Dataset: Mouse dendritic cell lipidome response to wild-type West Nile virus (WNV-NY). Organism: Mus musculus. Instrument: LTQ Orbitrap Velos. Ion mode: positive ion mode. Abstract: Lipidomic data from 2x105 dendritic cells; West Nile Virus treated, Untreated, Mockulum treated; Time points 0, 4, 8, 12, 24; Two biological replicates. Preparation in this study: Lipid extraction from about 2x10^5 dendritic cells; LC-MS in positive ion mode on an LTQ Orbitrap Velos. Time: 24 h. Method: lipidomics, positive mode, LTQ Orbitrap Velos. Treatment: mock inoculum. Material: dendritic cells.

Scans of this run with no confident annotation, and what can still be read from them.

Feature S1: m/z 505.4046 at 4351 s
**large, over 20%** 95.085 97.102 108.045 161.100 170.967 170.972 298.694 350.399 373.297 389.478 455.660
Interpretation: Ion formula probably C30H53N2O4+.

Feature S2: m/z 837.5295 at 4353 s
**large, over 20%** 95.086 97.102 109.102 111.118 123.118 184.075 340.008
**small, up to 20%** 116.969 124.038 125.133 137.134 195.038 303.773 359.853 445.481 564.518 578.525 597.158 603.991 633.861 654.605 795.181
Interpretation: By mass alone: 137.134 C10H17+, 125.133 C9H17+, 123.118 C9H15+, 111.118 C8H15+, 109.102 C8H13+, 97.102 C7H13+, 95.086 C7H11+.

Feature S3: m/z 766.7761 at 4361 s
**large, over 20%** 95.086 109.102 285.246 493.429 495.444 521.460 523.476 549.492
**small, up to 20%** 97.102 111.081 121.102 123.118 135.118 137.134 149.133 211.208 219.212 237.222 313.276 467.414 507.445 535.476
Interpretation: By mass alone: 149.133 C11H17+, 137.134 C10H17+, 135.118 C10H15+, 123.118 C9H15+, 111.081 C7H11O+, 109.102 C8H13+, 97.102 C7H13+, 95.086 C7H11+.

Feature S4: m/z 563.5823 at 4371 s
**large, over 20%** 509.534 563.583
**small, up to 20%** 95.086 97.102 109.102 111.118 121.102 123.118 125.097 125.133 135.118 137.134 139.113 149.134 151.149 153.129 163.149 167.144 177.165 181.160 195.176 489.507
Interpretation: Tentative formulas, best first: C38H75O2+ (100% of fragment height). The first would be C38H74O2 as [M+H]+. Under C38H75O2+: fragment formulas: 509.534 C34H69O2+, 489.507 C34H65O+, 195.176 C13H23O+, 181.160 C12H21O+, 177.165 C13H21+, 167.144 C11H19O+, 163.149 C12H19+, 153.129 C10H17O+, 151.149 C11H19+, 149.134 C11H17+, 139.113 C9H15O+, 137.134 C10H17+, 135.118 C10H15+, 125.133 C9H17+, 125.097 C8H13O+, 123.118 C9H15+, 121.102 C9H13+, 111.118 C8H15+, 109.102 C8H13+, 97.102 C7H13+, 95.086 C7H11+.

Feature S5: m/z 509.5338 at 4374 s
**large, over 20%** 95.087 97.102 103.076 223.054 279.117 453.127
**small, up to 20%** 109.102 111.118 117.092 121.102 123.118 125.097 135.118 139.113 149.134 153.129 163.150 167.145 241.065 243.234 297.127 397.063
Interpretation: C34H69O2+; most likely C34H68O2 as [M+H]+. No structure assigned.

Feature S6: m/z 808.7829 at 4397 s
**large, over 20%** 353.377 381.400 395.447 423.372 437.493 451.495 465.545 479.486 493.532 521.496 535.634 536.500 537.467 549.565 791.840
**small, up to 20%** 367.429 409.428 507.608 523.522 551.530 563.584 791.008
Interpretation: Ion formula probably C51H102NO5+.

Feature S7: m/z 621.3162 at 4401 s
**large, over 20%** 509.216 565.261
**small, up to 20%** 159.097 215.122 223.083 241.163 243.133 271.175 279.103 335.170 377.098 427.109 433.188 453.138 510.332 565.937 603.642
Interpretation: The ion is C33H51O7P2+. This scan alone may not settle the call.

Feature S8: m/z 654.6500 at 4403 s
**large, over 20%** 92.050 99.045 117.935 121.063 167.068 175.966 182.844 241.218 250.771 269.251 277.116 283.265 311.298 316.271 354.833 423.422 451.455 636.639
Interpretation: Neutral losses: H2O to 636.639. By mass alone: 99.045 C5H7O2+, 92.050 C6H6N+.

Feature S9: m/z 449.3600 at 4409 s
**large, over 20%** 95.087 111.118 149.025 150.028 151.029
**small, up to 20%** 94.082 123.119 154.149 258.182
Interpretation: By mass alone: 111.118 C8H15+, 95.087 C7H11+.

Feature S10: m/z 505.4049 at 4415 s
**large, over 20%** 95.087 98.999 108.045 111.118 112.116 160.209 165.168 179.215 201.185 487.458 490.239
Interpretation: Ion formula probably C30H53N2O4+.

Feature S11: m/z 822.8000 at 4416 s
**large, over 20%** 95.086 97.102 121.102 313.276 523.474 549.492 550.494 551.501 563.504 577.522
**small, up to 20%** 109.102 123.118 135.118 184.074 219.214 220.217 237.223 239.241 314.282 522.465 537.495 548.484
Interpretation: Ion formula probably C52H104NO5+. This scan alone may not settle the call.

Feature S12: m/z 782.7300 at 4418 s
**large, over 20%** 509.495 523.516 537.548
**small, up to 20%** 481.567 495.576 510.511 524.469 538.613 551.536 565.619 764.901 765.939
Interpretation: The ion is C48H96NO6+. This scan alone may not settle the call.

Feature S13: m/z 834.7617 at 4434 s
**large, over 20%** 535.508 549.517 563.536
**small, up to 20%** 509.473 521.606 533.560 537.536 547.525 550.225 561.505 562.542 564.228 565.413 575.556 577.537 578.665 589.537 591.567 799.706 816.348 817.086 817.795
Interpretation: The ion is C52H100NO6+. This scan alone may not settle the call.

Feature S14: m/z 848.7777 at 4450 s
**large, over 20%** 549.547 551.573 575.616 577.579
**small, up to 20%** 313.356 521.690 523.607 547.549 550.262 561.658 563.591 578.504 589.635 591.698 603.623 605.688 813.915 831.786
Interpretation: The ion is C53H102NO6+. This scan alone may not settle the call.

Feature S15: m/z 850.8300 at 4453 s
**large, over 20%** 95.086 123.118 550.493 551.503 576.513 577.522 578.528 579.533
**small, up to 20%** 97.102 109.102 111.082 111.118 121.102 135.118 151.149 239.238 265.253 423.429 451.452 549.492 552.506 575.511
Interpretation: Ion formula probably C54H108NO5+.

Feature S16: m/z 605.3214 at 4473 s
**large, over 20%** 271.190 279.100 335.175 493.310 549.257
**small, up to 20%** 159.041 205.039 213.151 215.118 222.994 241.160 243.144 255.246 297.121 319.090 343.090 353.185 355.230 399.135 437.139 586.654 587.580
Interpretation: The ion is C33H51O6P2+. This scan alone may not settle the call.

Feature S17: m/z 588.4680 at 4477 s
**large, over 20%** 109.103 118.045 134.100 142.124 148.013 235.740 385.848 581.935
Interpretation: Ion formula probably C36H62NO5+.

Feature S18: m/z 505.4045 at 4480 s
**large, over 20%** 97.102 [C7H13+] 108.045 [C6H6NO+] 109.102 [C8H13+] 111.118 [C8H15+] 123.117 151.150 [C11H19+] 169.103 [C13H13+] 199.158 233.008 245.224 352.004
Interpretation: Ion formula probably C30H53N2O4+. Confidence 0.68.

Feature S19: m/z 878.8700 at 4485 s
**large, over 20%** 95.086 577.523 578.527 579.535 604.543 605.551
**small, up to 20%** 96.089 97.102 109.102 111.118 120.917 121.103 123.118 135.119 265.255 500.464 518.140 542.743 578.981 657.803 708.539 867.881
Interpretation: By mass alone: 123.118 C9H15+, 111.118 C8H15+, 109.102 C8H13+, 97.102 C7H13+, 95.086 C7H11+.

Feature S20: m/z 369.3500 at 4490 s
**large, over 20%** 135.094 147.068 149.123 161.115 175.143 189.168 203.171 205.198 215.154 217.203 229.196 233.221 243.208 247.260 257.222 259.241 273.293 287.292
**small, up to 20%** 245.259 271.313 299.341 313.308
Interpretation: By mass alone: 147.068 C7H7N4+.

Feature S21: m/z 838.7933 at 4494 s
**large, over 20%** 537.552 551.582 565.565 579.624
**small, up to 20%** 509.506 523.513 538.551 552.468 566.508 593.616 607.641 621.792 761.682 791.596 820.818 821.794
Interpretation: The ion is C52H104NO6+. This scan alone may not settle the call.

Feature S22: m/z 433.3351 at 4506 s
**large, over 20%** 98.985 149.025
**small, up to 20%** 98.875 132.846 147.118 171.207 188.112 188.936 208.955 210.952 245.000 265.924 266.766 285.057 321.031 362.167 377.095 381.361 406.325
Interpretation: Ion formula probably C27H45O4+. This scan alone may not settle the call.
